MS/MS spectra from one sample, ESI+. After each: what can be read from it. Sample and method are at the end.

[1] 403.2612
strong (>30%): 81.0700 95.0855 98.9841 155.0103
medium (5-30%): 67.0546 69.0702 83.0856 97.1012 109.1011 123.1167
By mass alone: 123.1167 C9H15+, 109.1011 C8H13+, 97.1012 C7H13+, 95.0855 C7H11+, 83.0856 C6H11+, 81.0700 C6H9+, 69.0702 C5H9+, 67.0546 C5H7+. No formula scored well. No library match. tR 6.9 min.

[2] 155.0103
strong (>30%): 98.9841 [H4O4P+ (loss of C3H4O)]
medium (5-30%): 57.0339 [C3H5O+ (loss of H3PO4)] 72.9373 113.9636 131.9741 155.0102 [C3H8O5P+ (precursor)]
weak (<5%): 90.9476
The ion is C3H8O5P+. Confidence 1.00. tR 6.9 min.
Possible structures (probability): Glycerol 3-phosphate, O=P(O)(O)OCC(O)CO as [M+H-H2O]+: 0.30; glycerol 1,2-cyclic phosphate, O=P1(O)OCC(CO)O1 as [M+H]+: 0.04; something else: 0.66

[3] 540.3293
strong (>30%): 88.0393 [C3H6NO2+] 106.0498 [C3H8NO3+] 155.0102 [C3H8O5P+] 355.3205 [C22H43O3+]
medium (5-30%): 57.0704 [C4H9+] 95.0855 [C7H11+] 98.9840 [H4O4P+] 368.3155 [C22H42NO3+] 435.2856 [C22H44O6P+] 480.3465
A weak lead: LPS 19:0, C25H50NO9P, [M+H]+. Confidence 0.65. tR 6.9 min.

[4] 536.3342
strong (>30%): 536.3340 [C31H47NNaO5+ (precursor)]
medium (5-30%): 238.0833 [C13H13NNaO2+] 392.3313 [C28H42N+] 458.3026 [C29H41NNaO2+ (loss of C2H6O3)] 474.3364 476.3127 [C29H43NNaO3+ (loss of C2H4O2)] 492.3459 [C30H47NNaO3+ (loss of CO2)] 518.3224 [C31H45NNaO4+ (loss of H2O)]
weak (<5%): 240.0984 [C13H15NNaO2+] 436.3228
Ion formula probably C31H47NNaO5+. Confidence 0.69. tR 7.0 min.
Possible structures for C31H47NO5 [M+Na]+ (probability): CC(=O)OC1CC2(C)C(CC(N)C3C4(C)CCC(O)C(C)C4CCC32C)C1=C(C=CC=C(C)C)C(=O)O: 0.18; CC(=O)OC1CC2(C)C(C1=C(C=CC=C(C)C)C(=O)O)C(N)CC1C3(C)CCC(O)C(C)C3CCC12C: 0.14; CC(=O)OC1CCC2(C)C(CCC3(C)C2CCC2C4C5(CCC4(C(C)=NO)OC5=O)CCC23C)C1(C)C: 0.04; Daphnezomine D, CC(=O)OC1CCC2(C)OC(O)C1(C)C2CCC12C3=[N+]([O-])C4C(CCC45CCCC51)C2CCC3C(C)C: 0.03; something else: 0.61

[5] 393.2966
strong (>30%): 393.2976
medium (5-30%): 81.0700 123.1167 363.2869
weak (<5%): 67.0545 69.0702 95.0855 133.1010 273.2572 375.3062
Neutral losses: CH2O to 363.2869. By mass alone: 133.1010 C10H13+, 123.1167 C9H15+, 95.0855 C7H11+, 81.0700 C6H9+, 69.0702 C5H9+, 67.0545 C5H7+. No formula scored well. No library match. tR 7.0 min.

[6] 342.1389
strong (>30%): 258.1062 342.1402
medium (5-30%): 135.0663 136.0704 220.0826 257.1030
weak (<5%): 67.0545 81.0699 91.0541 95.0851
Ion formula probably C16H17N6O3+. The selected precursor is its M+1 isotope peak. Confidence 0.73. tR 7.0 min.

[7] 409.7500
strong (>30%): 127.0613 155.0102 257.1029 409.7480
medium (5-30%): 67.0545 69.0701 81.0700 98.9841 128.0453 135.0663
By mass alone: 135.0663 C6H7N4+, 81.0700 C6H9+, 69.0701 C5H9+, 67.0545 C5H7+. No formula scored well. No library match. tR 7.0 min.

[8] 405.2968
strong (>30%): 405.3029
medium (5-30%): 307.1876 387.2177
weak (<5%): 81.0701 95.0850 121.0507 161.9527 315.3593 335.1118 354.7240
By mass alone: 121.0507 C5H5N4+, 81.0701 C6H9+. No formula scored well. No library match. tR 7.1 min.

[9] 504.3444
strong (>30%): 81.0700 [C6H9+] 95.0854 [C7H11+] 332.3309 [C23H42N+] 350.3417 [C23H44NO+] 504.3445 [C24H52NNaO6P+ (precursor)]
medium (5-30%): 62.0604 [C2H8NO+] 93.0698 [C7H9+] 98.9841 107.0854 [C8H11+] 135.1166 [C10H15+]
Ion formula probably C24H52NNaO6P+. This scan alone may not settle the call. Confidence 0.57. tR 7.1 min.

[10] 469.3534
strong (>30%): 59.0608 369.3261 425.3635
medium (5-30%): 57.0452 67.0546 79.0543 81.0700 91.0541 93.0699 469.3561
Neutral losses: CO2 to 425.3635. By mass alone: 93.0699 C7H9+, 91.0541 C7H7+, 81.0700 C6H9+, 79.0543 C6H7+, 67.0546 C5H7+, 59.0608 C2H7N2+. Formula candidates: C28H45N4O2+ 0.33. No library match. tR 7.1 min.

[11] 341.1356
strong (>30%): 135.0664 [C6H7N4+] 257.1031 [C13H13N4O2+ (loss of C3H4N2O)] 341.1356 [C16H17N6O3+ (precursor)]
weak (<5%): 219.0986
Ion C16H17N6O3+, likely [M+H]+ of C16H16N6O3; structure open. Confidence 0.74. tR 7.1 min.
Possible structures for C16H16N6O3 [M+H]+ (probability): clathridimine, CN1C(=N)NC(=Nc2nc(Cc3ccc4c(c3)OCO4)cn2C)C1=O: 0.13; Cc1noc(CNc2ncc(Cc3ccc4c(c3)OCO4)c(N)n2)n1 (in silico): 0.05; something else: 0.82

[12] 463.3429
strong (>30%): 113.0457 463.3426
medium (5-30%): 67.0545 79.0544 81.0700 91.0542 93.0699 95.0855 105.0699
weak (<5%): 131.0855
By mass alone: 131.0855 C10H11+, 105.0699 C8H9+, 95.0855 C7H11+, 93.0699 C7H9+, 91.0542 C7H7+, 81.0700 C6H9+, 79.0544 C6H7+, 67.0545 C5H7+. Commonly read as 91.0542 (benzyl or tropylium), though other structures fit. Formula candidates: C29H43N4O+ 0.41. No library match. tR 7.1 min.

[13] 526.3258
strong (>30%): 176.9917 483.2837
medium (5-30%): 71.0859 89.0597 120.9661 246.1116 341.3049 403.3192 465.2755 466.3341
By mass alone: 89.0597 C4H9O2+, 71.0859 C5H11+. No formula scored well. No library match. tR 7.1 min.

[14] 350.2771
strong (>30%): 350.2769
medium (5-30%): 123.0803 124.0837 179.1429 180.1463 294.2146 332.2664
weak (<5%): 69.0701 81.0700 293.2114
The ion is C22H37O3+. The selected precursor is its M+1 isotope peak. Confidence 0.98. tR 7.1 min.

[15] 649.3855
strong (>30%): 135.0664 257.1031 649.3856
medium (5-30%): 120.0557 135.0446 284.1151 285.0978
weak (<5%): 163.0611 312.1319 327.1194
By mass alone: 135.0664 C6H7N4+, 120.0557 C6H6N3+. No formula scored well. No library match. tR 7.1 min.

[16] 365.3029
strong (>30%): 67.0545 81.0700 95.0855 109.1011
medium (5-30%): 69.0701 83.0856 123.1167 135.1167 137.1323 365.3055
By mass alone: 137.1323 C10H17+, 135.1167 C10H15+, 123.1167 C9H15+, 109.1011 C8H13+, 95.0855 C7H11+, 83.0856 C6H11+, 81.0700 C6H9+, 69.0701 C5H9+, 67.0545 C5H7+. Formula candidates: C21H42NaO3+ 0.14. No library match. tR 7.1 min.

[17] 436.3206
strong (>30%): 216.1018 [C13H14NO2+] 271.2418 [C20H31+] 436.3207 [C29H42NO2+ (precursor)]
medium (5-30%): 95.0855 [C7H11+] 109.1009 [C8H13+] 147.1165 [C11H15+] 152.0703 [C8H10NO2+] 166.0861 [C9H12NO2+] 192.1017 [C11H14NO2+] 297.2574 [C22H33+]
Ion formula probably C29H42NO2+. May be an in-source fragment. Confidence 0.88. tR 7.2 min.

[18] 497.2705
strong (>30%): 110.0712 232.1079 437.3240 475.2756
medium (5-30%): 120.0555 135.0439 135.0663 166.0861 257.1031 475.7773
By mass alone: 135.0663 C6H7N4+, 120.0555 C6H6N3+, 110.0712 C5H8N3+. Commonly read as 110.0712 (histidine immonium), though other structures fit. No formula scored well. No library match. tR 7.2 min.

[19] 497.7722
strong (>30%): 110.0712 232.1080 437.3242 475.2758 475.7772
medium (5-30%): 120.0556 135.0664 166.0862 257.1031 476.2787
By mass alone: 166.0862 C9H12NO2+, 135.0664 C6H7N4+, 120.0556 C6H6N3+, 110.0712 C5H8N3+. Commonly read as 110.0712 (histidine immonium), though other structures fit. No formula scored well. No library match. tR 7.2 min.

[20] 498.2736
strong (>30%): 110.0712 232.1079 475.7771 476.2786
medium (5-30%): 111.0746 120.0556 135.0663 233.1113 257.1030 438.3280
By mass alone: 135.0663 C6H7N4+, 120.0556 C6H6N3+, 110.0712 C5H8N3+. Commonly read as 110.0712 (histidine immonium), though other structures fit. No formula scored well. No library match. tR 7.2 min.

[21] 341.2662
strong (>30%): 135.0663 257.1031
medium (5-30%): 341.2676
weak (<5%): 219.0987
The ion is C18H38NaO4+. Another ion of the same compound would help confirm this. tR 7.2 min.

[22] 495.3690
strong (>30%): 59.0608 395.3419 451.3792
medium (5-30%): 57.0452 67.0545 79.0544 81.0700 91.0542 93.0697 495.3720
Neutral losses: CO2 to 451.3792. By mass alone: 93.0697 C7H9+, 91.0542 C7H7+, 81.0700 C6H9+, 79.0544 C6H7+, 67.0545 C5H7+, 59.0608 C2H7N2+, 57.0452 C2H5N2+. Formula candidates: C30H47N4O2+ 0.26. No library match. tR 7.2 min.

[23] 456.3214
strong (>30%): 110.0712 [C5H8N3+] 232.1080 [C12H14N3O2+] 456.3220 [C27H42N3O3+ (precursor)]
medium (5-30%): 112.0869 [C5H10N3+]
weak (<5%): 135.0440 [C8H7O2+] 334.2853 [C20H36N3O+] 438.3137
Ion formula probably C27H42N3O3+. Confidence 0.51. tR 7.2 min.

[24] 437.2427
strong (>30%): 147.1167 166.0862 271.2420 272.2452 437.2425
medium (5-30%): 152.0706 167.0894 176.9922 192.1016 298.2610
By mass alone: 166.0862 C9H12NO2+, 152.0706 C8H10NO2+, 147.1167 C11H15+. No formula scored well. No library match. tR 7.3 min.

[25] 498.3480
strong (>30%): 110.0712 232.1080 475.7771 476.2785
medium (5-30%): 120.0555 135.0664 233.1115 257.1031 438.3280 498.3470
By mass alone: 135.0664 C6H7N4+, 120.0555 C6H6N3+, 110.0712 C5H8N3+. Commonly read as 110.0712 (histidine immonium), though other structures fit. No formula scored well. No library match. tR 7.3 min.

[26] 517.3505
strong (>30%): 473.3611 [C28H50NaO4+ (loss of CO2)] 499.3404 [C29H48NaO5+ (loss of H2O)]
medium (5-30%): 135.0663 257.1032 442.3190 517.3526 [C29H50NaO6+ (precursor)]
weak (<5%): 258.1069 432.3345
Ion formula probably C29H50NaO6+. Another ion of the same compound would help confirm this. Confidence 0.73. tR 7.3 min.

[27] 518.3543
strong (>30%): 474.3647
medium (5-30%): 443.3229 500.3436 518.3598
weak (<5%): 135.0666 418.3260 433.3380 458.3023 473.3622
Neutral losses: H2O to 500.3436, CO2 to 474.3647, C2H5NO2 to 443.3229. No formula scored well. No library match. tR 7.3 min.

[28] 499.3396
strong (>30%): 439.3184 [C27H44NaO3+ (loss of C2H4O2)] 499.3401 [C29H48NaO5+ (precursor)]
medium (5-30%): 81.0701 [C6H9+] 95.0856 [C7H11+] 105.0698 [C8H9+] 109.1010 [C8H13+] 110.0712 119.0855 [C9H11+] 131.0855 [C10H11+] 397.2709 [C24H38NaO3+]
Ion formula probably C29H48NaO5+. Confidence 0.82. tR 7.3 min.
Possible structures for C29H48O5 [M+Na]+ (probability): CC(=O)OC1CC2CC(O)CCC2(C)C2CCC3(C)C(C(C)CCC(=O)OC(C)C)CCC3C12: 0.07; CC(=O)OC1CCC2(C)C(C1)C(O)C=C1C3CCC(C(C)CCCC(C)C)C3(C)CC(O)C12O: 0.03; something else: 0.90

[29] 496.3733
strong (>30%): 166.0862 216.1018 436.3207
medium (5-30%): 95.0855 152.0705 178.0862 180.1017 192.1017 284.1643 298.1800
By mass alone: 166.0862 C9H12NO2+, 152.0705 C8H10NO2+, 95.0855 C7H11+. No formula scored well. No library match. tR 7.3 min.

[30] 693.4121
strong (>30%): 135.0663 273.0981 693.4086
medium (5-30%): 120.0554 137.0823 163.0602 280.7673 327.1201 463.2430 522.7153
By mass alone: 163.0602 C6H11O5+, 137.0823 C6H9N4+, 135.0663 C6H7N4+, 120.0554 C6H6N3+. No formula scored well. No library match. tR 7.4 min.

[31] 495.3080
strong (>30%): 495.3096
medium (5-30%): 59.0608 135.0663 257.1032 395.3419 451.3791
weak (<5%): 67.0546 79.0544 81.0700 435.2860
Ion formula probably C29H44NaO5+. Another ion of the same compound would help confirm this. tR 7.4 min.

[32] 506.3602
strong (>30%): 334.3467 [C23H44N+] 352.3572 [C23H46NO+]
medium (5-30%): 81.0700 [C6H9+] 95.0853 [C7H11+] 98.0965 [C6H12N+] 98.9840 [H4O4P+] 173.0213 [C3H10O6P+] 488.3497 [C26H51NO5P+ (loss of H2O)] 506.3606 [C26H53NO6P+ (precursor)]
weak (<5%): 155.0101 [C3H8O5P+]
A weak lead: LPE O-21:2, C26H52NO6P, [M+H]+. Confidence 0.62. tR 7.4 min.

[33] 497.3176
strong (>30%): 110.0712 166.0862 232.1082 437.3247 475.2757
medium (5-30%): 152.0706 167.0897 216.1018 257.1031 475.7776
By mass alone: 166.0862 C9H12NO2+, 152.0706 C8H10NO2+, 110.0712 C5H8N3+. Commonly read as 110.0712 (histidine immonium), though other structures fit. No formula scored well. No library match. tR 7.4 min.

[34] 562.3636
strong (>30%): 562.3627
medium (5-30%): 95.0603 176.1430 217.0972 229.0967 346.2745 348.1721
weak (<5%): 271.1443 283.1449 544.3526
Neutral losses: H2O to 544.3526. By mass alone: 95.0603 C5H7N2+. No formula scored well. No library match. tR 7.4 min.

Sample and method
Source given for the study: environmental samples
Mass spectrometer: Q Exactive
Preparation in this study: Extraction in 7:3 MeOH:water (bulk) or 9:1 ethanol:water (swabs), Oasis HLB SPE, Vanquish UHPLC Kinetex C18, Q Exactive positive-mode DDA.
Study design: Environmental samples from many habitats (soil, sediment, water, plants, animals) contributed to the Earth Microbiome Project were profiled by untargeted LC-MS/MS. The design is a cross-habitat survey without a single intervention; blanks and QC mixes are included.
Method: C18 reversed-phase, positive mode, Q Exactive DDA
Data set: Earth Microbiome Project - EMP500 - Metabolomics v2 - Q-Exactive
